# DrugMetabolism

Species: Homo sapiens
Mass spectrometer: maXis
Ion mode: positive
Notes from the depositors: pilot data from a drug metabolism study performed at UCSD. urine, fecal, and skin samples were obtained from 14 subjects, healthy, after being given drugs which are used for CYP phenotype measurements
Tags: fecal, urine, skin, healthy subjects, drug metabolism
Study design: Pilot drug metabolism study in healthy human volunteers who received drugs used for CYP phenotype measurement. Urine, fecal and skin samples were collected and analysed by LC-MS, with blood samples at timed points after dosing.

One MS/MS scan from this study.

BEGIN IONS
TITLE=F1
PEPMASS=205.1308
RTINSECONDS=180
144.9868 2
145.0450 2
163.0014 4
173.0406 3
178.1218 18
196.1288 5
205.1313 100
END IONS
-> Ion formula C10H18N2NaO+; adduct and structure open. A better scan would help confirm this.
